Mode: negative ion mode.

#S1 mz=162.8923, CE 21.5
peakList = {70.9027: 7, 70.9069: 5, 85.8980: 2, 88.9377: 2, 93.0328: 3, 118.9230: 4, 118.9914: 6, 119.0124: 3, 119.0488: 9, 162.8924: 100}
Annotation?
Reads as inorganic or metal-containing ion. This scan alone may not settle the call. The spectrum may be mixed. Elutes at 1291 s.

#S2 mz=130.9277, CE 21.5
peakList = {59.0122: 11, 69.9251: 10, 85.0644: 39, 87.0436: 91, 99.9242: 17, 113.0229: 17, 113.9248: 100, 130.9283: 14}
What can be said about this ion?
Reads as inorganic or metal-containing ion. The spectrum may be mixed. Elutes at 1291 s.

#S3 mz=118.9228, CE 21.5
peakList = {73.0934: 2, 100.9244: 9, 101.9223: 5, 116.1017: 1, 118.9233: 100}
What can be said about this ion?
Reads as inorganic or metal-containing ion. The spectrum may be mixed. Elutes at 1289 s.

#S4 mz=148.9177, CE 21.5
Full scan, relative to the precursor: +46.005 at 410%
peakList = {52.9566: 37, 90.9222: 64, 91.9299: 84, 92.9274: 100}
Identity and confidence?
Reads as inorganic or metal-containing ion. Elutes at 1288 s.

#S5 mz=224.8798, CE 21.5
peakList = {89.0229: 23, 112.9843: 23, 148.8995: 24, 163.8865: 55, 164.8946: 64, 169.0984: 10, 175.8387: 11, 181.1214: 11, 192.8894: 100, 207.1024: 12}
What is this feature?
Reads as inorganic or metal-containing ion. The spectrum may be mixed. Elutes at 1293 s.

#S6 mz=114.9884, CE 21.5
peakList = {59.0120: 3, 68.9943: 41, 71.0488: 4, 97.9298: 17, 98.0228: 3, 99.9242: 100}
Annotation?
Reads as inorganic or metal-containing ion. This scan alone may not settle the call. The spectrum may be mixed. Elutes at 1291 s.

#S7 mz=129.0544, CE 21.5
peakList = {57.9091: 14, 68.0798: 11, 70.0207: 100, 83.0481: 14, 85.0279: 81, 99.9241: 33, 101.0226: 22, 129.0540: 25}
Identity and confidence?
No confident formula. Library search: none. The spectrum may be mixed. Elutes at 1291 s.

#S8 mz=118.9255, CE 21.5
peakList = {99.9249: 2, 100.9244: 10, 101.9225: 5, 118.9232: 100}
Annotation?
Reads as inorganic or metal-containing ion. The spectrum may be mixed. Elutes at 1289 s.

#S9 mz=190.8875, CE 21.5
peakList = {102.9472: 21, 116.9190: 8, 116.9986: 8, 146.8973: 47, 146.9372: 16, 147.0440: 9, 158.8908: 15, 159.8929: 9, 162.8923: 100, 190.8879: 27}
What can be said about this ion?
Reads as inorganic or metal-containing ion. Elutes at 1291 s.

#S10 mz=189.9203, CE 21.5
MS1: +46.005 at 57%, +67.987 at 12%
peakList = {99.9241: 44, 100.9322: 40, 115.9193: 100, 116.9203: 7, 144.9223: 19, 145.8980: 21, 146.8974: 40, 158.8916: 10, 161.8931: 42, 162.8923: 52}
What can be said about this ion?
Reads as inorganic or metal-containing ion. Elutes at 1290 s.

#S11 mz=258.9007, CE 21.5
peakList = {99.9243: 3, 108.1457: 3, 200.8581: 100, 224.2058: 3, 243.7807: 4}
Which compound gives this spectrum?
Reads as inorganic or metal-containing ion. Elutes at 1291 s.

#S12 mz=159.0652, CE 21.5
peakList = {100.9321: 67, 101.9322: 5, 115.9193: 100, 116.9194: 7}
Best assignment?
Reads as inorganic or metal-containing ion. The spectrum may be mixed. Elutes at 1291 s.

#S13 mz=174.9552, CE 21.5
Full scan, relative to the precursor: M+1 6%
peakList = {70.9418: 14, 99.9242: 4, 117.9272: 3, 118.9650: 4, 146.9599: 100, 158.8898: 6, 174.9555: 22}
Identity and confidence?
Reads as inorganic or metal-containing ion. Elutes at 1290 s.

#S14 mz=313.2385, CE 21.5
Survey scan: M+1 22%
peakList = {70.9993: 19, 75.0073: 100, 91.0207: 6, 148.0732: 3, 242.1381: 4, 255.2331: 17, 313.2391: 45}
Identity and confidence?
Likely formula C18H34O4 ([M-H]-, ion C18H33O4-). Much of the strong signal is not assigned to this ion. Elutes at 1291 s.

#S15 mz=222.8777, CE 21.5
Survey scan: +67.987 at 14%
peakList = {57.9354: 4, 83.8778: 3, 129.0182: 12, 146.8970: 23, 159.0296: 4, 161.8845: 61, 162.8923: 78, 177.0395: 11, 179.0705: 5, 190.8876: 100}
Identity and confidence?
Reads as inorganic or metal-containing ion. Elutes at 1289 s.

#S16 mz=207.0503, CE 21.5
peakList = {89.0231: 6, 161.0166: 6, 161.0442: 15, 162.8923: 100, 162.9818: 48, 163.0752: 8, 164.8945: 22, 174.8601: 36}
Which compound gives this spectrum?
Reads as inorganic or metal-containing ion. The spectrum may be mixed. Elutes at 1289 s.

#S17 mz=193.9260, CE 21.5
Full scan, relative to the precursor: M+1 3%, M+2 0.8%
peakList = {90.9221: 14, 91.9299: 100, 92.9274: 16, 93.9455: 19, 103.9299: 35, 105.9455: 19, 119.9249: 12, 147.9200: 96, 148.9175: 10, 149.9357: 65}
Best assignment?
Reads as inorganic or metal-containing ion. Elutes at 1289 s.

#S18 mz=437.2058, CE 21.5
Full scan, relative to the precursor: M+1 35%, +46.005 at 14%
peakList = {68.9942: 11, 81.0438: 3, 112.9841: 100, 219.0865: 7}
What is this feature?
Ion formula probably C23H30N2NaO5-. This ion alone may not settle the call. Elutes at 1288 s.

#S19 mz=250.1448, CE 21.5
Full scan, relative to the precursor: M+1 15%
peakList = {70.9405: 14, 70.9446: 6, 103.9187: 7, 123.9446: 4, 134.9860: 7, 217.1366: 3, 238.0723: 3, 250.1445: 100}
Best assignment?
Reads as inorganic or metal-containing ion. Elutes at 1290 s.

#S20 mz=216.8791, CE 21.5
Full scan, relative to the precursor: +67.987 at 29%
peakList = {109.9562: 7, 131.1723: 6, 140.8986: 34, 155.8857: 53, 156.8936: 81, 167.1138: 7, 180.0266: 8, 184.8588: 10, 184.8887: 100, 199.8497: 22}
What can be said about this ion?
Reads as inorganic or metal-containing ion. Elutes at 1292 s.

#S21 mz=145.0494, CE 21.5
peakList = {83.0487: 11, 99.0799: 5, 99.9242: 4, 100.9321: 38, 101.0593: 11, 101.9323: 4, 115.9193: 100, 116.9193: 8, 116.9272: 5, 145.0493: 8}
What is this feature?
Reads as inorganic or metal-containing ion. The spectrum may be mixed. Elutes at 1292 s.

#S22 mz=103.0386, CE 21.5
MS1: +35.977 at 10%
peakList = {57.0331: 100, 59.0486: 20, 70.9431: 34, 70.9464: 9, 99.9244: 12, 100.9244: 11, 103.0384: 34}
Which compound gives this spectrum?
Mass differences fit CO2 to 59.0486, CH2O2 to 57.0331. No confident formula. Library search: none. Elutes at 1292 s.

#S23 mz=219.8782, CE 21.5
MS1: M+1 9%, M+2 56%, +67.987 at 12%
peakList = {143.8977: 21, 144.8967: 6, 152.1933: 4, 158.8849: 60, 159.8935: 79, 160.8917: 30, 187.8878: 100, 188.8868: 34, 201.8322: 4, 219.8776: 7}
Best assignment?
Reads as inorganic or metal-containing ion. Elutes at 1287 s.

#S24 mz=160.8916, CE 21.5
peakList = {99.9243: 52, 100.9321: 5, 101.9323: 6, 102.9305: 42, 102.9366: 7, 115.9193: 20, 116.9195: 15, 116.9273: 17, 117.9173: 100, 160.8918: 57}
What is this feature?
Reads as inorganic or metal-containing ion. The spectrum may be mixed. Elutes at 1288 s.

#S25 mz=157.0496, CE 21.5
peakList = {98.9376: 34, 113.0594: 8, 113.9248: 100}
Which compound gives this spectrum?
Reads as inorganic or metal-containing ion. The spectrum may be mixed. Elutes at 1288 s.

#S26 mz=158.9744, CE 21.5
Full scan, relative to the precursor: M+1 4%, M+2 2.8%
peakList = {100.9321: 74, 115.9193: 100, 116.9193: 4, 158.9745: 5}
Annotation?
Reads as inorganic or metal-containing ion. Elutes at 1292 s.

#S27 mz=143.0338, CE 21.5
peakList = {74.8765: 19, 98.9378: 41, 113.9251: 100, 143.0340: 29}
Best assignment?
Reads as inorganic or metal-containing ion. This scan alone may not settle the call. The spectrum may be mixed. Elutes at 1289 s.

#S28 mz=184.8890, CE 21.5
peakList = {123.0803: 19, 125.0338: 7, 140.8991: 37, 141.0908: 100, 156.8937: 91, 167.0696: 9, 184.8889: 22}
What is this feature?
Mass differences fit CO to 156.8937, CO2 to 140.8991. No confident formula. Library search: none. The spectrum may be mixed. Elutes at 1290 s.

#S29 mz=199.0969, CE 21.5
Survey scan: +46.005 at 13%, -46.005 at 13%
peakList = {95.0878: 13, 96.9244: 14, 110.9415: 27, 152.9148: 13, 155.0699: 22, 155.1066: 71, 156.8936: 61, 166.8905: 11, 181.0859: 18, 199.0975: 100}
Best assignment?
Mass differences fit H2O to 181.0859, CO2 to 155.1066. No confident formula. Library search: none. Elutes at 1289 s.

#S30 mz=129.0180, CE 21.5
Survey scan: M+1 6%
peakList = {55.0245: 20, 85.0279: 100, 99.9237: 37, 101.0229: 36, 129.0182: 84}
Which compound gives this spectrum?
Reads as inorganic or metal-containing ion. This scan alone may not settle the call. Elutes at 1292 s.

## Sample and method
Organism: Solanum lycopersicum
Mass spectrometer: Thermo Q Exactive Plus Orbitrap
Study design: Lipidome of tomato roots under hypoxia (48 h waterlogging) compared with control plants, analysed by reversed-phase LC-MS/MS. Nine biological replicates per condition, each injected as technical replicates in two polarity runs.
Material: roots
Strain: Moneymaker
Extract: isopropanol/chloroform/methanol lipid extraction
Method: C30 reversed phase, negative mode
Treatment: hypoxia (48 h waterlogging)
Dataset: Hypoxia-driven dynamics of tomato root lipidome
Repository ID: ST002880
